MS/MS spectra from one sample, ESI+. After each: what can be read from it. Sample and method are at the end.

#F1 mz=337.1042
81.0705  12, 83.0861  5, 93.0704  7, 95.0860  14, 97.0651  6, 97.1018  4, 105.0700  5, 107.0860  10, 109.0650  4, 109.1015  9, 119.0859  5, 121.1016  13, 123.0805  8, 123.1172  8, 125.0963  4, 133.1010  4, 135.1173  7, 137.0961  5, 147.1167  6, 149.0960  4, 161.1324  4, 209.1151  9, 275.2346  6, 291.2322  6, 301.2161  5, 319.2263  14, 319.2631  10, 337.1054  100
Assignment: Ion formula probably C18H18NaO5+. Retention time: 9.9 min.
Assigned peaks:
m/z 81.0705 C6H9+
m/z 83.0861 C6H11+
m/z 93.0704 C7H9+
m/z 95.0860 C7H11+
m/z 97.0651 C6H9O+
m/z 97.1018 C7H13+
m/z 105.0700 C8H9+
m/z 107.0860 C8H11+
m/z 109.0650 C7H9O+
m/z 109.1015 C8H13+
m/z 119.0859 C9H11+
m/z 123.0805 C8H11O+
m/z 125.0963 C8H13O+
m/z 133.1010 C10H13+
m/z 135.1173 C10H15+
m/z 137.0961 C9H13O+
m/z 147.1167 C11H15+
m/z 149.0960 C10H13O+
m/z 337.1054 precursor

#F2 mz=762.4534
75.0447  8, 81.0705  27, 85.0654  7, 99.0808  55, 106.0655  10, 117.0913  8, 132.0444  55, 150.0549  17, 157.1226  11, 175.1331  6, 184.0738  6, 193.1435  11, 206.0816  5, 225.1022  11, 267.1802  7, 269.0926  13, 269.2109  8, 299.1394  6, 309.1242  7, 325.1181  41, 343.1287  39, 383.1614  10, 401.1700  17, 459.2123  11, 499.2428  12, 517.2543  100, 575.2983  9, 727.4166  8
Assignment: Small ions: 157.1226 C9H17O2+, 150.0549 C8H8NO2+, 132.0444 C8H6NO+, 117.0913 C6H13O2+, 106.0655 C7H8N+, 99.0808 C6H11O+, 85.0654 C5H9O+, 81.0705 C6H9+, 75.0447 C3H7O2+. Retention time: 10.2 min.

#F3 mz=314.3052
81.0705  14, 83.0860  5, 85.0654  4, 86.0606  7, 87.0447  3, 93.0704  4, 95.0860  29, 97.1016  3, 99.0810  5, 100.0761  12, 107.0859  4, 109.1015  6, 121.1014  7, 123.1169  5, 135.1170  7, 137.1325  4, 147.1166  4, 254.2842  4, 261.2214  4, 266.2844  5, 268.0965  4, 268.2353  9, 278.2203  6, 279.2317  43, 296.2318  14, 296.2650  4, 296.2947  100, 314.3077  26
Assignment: Tentatively the lipid SPB 19:1;O2 (C19H39NO2, [M+H]+). A better scan would help confirm this. Retention time: 10.1 min.
Assigned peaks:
m/z 81.0705 C6H9+
m/z 83.0860 C6H11+
m/z 86.0606 C4H8NO+
m/z 93.0704 C7H9+
m/z 95.0860 C7H11+
m/z 99.0810 C6H11O+
m/z 100.0761 C5H10NO+
m/z 109.1015 C8H13+
m/z 123.1169 C9H15+
m/z 135.1170 C10H15+
m/z 266.2844 C18H36N+
m/z 296.2947 C19H38NO+
m/z 314.3077 precursor

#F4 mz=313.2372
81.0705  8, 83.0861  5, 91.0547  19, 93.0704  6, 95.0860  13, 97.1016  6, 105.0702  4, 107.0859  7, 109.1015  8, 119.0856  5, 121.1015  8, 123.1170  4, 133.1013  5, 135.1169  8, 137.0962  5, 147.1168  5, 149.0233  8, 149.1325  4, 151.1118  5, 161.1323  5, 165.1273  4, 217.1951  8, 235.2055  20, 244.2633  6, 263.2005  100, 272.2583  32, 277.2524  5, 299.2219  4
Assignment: Tentatively the lipid FA 17:2;O2 methyl ester (C18H32O4, [M+H]+). Retention time: 10.5 min.
Assigned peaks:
m/z 81.0705 C6H9+
m/z 83.0861 C6H11+
m/z 91.0547 C7H7+
m/z 93.0704 C7H9+
m/z 95.0860 C7H11+
m/z 97.1016 C7H13+
m/z 107.0859 C8H11+
m/z 109.1015 C8H13+
m/z 119.0856 C9H11+
m/z 123.1170 C9H15+
m/z 133.1013 C10H13+
m/z 135.1169 C10H15+
m/z 137.0962 C9H13O+
m/z 147.1168 C11H15+
m/z 149.1325 C11H17+
m/z 151.1118 C10H15O+
m/z 161.1323 C12H17+
m/z 217.1951 C16H25+
m/z 235.2055 C16H27O+
m/z 263.2005 C17H27O2+
m/z 299.2219 C17H31O4+

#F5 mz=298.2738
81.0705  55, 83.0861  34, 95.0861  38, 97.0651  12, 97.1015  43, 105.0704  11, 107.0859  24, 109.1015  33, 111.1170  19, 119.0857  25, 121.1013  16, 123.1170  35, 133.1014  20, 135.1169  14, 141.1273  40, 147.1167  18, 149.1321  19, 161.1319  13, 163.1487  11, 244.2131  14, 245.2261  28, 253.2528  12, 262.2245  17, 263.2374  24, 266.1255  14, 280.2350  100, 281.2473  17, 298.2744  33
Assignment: The ion is C18H36NO2+. Retention time: 10.5 min.
Assigned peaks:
m/z 81.0705 C6H9+
m/z 83.0861 C6H11+
m/z 95.0861 C7H11+
m/z 97.0651 C6H9O+
m/z 97.1015 C7H13+
m/z 105.0704 C8H9+
m/z 107.0859 C8H11+
m/z 109.1015 C8H13+
m/z 111.1170 C8H15+
m/z 119.0857 C9H11+
m/z 123.1170 C9H15+
m/z 133.1014 C10H13+
m/z 135.1169 C10H15+
m/z 141.1273 C9H17O+
m/z 147.1167 C11H15+
m/z 149.1321 C11H17+
m/z 161.1319 C12H17+
m/z 163.1487 C12H19+
m/z 245.2261 C18H29+
m/z 253.2528 C17H33O+
m/z 263.2374 C18H31O+
m/z 281.2473 C18H33O2+
m/z 298.2744 precursor

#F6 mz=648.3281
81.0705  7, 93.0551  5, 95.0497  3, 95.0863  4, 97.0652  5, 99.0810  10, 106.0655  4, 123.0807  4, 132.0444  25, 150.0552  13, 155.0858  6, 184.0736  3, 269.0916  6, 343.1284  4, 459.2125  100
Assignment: Small ions: 155.0858 C12H11+, 132.0444 C8H6NO+, 99.0810 C6H11O+, 97.0652 C6H9O+, 93.0551 C3H9O3+, 81.0705 C6H9+. Tentative formulas, best first: C36H46N3O8+ (89% of fragment height). Retention time: 10.3 min.

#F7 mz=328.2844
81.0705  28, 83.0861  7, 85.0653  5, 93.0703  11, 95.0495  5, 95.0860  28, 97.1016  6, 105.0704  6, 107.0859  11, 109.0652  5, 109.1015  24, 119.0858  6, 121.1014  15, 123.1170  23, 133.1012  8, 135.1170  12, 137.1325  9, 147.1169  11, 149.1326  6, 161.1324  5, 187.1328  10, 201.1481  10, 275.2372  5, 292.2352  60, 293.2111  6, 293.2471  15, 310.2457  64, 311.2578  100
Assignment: Ion C19H38NO3+, likely [M+NH4]+ of C19H34O3; structure open. Retention time: 10.2 min.

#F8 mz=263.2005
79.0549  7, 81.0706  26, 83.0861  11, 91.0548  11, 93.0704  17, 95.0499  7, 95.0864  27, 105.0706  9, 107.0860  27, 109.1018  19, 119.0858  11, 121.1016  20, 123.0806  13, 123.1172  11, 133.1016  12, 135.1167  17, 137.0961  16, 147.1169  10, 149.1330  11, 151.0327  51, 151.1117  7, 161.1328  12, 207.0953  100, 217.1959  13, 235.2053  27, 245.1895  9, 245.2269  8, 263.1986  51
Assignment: The ion is C17H27O2+. Retention time: 10.6 min.
Assigned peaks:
m/z 79.0549 C6H7+
m/z 81.0706 C6H9+
m/z 83.0861 C6H11+
m/z 91.0548 C7H7+
m/z 93.0704 C7H9+
m/z 95.0499 C6H7O+
m/z 95.0864 C7H11+
m/z 105.0706 C8H9+
m/z 107.0860 C8H11+
m/z 109.1018 C8H13+
m/z 119.0858 C9H11+
m/z 123.0806 C8H11O+
m/z 123.1172 C9H15+
m/z 133.1016 C10H13+
m/z 135.1167 C10H15+
m/z 137.0961 C9H13O+
m/z 147.1169 C11H15+
m/z 149.1330 C11H17+
m/z 151.1117 C10H15O+
m/z 161.1328 C12H17+
m/z 217.1959 C16H25+
m/z 235.2053 C16H27O+
m/z 263.1986 precursor

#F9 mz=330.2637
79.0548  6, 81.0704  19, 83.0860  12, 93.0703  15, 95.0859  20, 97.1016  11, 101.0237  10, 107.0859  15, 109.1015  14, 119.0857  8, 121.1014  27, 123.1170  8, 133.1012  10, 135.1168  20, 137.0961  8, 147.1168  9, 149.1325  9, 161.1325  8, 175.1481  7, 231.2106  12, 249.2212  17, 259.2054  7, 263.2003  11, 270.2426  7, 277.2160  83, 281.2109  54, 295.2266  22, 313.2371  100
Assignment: Ion C18H36NO4+, likely [M+NH4]+ of C18H32O4; structure open. Retention time: 10.2 min.
Assigned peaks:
m/z 79.0548 C6H7+
m/z 81.0704 C6H9+
m/z 83.0860 C6H11+
m/z 93.0703 C7H9+
m/z 95.0859 C7H11+
m/z 97.1016 C7H13+
m/z 101.0237 C4H5O3+
m/z 107.0859 C8H11+
m/z 109.1015 C8H13+
m/z 119.0857 C9H11+
m/z 123.1170 C9H15+
m/z 133.1012 C10H13+
m/z 135.1168 C10H15+
m/z 137.0961 C9H13O+
m/z 147.1168 C11H15+
m/z 149.1325 C11H17+
m/z 161.1325 C12H17+
m/z 175.1481 C13H19+
m/z 231.2106 C17H27+
m/z 249.2212 C17H29O+
m/z 259.2054 C18H27O+
m/z 270.2426 C16H32NO2+
m/z 277.2160 C18H29O2+
m/z 281.2109 C17H29O3+

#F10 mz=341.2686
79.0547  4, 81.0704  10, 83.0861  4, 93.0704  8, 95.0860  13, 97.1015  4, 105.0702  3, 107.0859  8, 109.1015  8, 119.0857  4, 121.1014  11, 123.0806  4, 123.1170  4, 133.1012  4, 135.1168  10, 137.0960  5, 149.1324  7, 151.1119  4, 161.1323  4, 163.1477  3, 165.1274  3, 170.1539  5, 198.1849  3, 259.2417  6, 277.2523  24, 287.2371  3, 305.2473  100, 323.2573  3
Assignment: The ion is C20H37O4+. Retention time: 10.5 min.

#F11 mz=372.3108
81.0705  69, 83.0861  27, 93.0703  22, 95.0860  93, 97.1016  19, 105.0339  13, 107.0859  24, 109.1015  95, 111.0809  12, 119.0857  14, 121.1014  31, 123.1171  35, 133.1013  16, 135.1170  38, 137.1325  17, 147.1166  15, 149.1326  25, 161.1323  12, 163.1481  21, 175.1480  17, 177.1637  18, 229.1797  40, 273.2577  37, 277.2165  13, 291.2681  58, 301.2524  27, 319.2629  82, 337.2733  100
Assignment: Ion C21H42NO4+, likely [M+NH4]+ of C21H38O4; structure open. Retention time: 10.3 min.
Assigned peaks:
m/z 81.0705 C6H9+
m/z 83.0861 C6H11+
m/z 93.0703 C7H9+
m/z 95.0860 C7H11+
m/z 97.1016 C7H13+
m/z 105.0339 C7H5O+
m/z 107.0859 C8H11+
m/z 109.1015 C8H13+
m/z 111.0809 C7H11O+
m/z 119.0857 C9H11+
m/z 123.1171 C9H15+
m/z 133.1013 C10H13+
m/z 135.1170 C10H15+
m/z 137.1325 C10H17+
m/z 147.1166 C11H15+
m/z 149.1326 C11H17+
m/z 161.1323 C12H17+
m/z 163.1481 C12H19+
m/z 175.1480 C13H19+
m/z 177.1637 C13H21+
m/z 229.1797 C13H25O3+
m/z 273.2577 C20H33+
m/z 277.2165 C18H29O2+
m/z 291.2681 C20H35O+
m/z 301.2524 C21H33O+

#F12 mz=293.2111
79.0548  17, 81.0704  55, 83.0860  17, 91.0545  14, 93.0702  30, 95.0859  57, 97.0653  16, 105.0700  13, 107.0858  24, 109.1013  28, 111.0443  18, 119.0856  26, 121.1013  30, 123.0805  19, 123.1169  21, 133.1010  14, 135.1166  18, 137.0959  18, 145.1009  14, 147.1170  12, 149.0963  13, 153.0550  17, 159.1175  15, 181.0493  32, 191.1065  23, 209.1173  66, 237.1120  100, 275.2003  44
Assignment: Mass differences fit H2O to 275.2003. Small ions: 159.1175 C12H15+, 153.0550 C8H9O3+, 149.0963 C10H13O+, 147.1170 C11H15+, 123.1169 C9H15+, 123.0805 C8H11O+, 119.0856 C9H11+, 111.0443 C6H7O2+, 109.1013 C8H13+, 107.0858 C8H11+, 105.0700 C8H9+, 97.0653 C6H9O+, 95.0859 C7H11+, 93.0702 C7H9+, 91.0545 C7H7+, 83.0860 C6H11+, 81.0704 C6H9+, 79.0548 C6H7+. Retention time: 10.1 min.

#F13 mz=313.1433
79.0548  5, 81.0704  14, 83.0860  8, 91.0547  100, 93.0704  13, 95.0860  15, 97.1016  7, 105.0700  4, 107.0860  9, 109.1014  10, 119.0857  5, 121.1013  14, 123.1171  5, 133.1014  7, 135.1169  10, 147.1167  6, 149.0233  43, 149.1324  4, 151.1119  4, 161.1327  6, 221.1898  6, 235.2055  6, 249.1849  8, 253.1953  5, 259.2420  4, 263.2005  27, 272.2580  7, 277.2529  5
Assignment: [M+H]+ of C19H20O4; a weak lead is Benzyl butyl phthalate, CCCCOC(=O)c1ccccc1C(=O)OCc1ccccc1 or something close to it. Retention time: 10.5 min.
Possible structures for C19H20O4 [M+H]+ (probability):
Benzyl butyl phthalate, CCCCOC(=O)c1ccccc1C(=O)OCc1ccccc1 (12%)
not listed (88%)
Assigned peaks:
m/z 79.0548 C6H7+
m/z 81.0704 C6H9+
m/z 83.0860 C6H11+
m/z 91.0547 C7H7+
m/z 93.0704 C7H9+
m/z 95.0860 C7H11+
m/z 97.1016 C7H13+
m/z 107.0860 C8H11+
m/z 109.1014 C8H13+
m/z 119.0857 C9H11+
m/z 123.1171 C9H15+
m/z 133.1014 C10H13+
m/z 135.1169 C10H15+
m/z 147.1167 C11H15+
m/z 149.0233 C8H5O3+
m/z 149.1324 C11H17+
m/z 151.1119 C10H15O+
m/z 161.1327 C12H17+

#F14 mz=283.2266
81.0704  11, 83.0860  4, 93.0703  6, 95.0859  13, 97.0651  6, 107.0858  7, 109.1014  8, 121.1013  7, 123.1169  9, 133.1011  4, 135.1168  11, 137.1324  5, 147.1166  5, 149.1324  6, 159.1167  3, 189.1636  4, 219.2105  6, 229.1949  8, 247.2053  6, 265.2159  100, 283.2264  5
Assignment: The ion is C17H31O3+. Retention time: 10.1 min.

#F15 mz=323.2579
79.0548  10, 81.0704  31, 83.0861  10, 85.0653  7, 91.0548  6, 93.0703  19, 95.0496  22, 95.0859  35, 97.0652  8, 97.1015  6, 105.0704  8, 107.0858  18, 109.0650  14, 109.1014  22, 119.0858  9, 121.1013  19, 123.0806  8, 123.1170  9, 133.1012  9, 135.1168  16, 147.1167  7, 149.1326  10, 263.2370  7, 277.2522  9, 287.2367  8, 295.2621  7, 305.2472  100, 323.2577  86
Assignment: The ion is C20H35O3+. Retention time: 10.4 min.
Assigned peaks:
m/z 79.0548 C6H7+
m/z 81.0704 C6H9+
m/z 83.0861 C6H11+
m/z 85.0653 C5H9O+
m/z 91.0548 C7H7+
m/z 93.0703 C7H9+
m/z 95.0496 C6H7O+
m/z 95.0859 C7H11+
m/z 97.0652 C6H9O+
m/z 97.1015 C7H13+
m/z 105.0704 C8H9+
m/z 107.0858 C8H11+
m/z 109.0650 C7H9O+
m/z 109.1014 C8H13+
m/z 119.0858 C9H11+
m/z 123.0806 C8H11O+
m/z 123.1170 C9H15+
m/z 133.1012 C10H13+
m/z 135.1168 C10H15+
m/z 147.1167 C11H15+
m/z 149.1326 C11H17+
m/z 263.2370 C18H31O+
m/z 323.2577 precursor

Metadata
Mass spectrometer: Q Exactive
Run details: run type: blank
Title: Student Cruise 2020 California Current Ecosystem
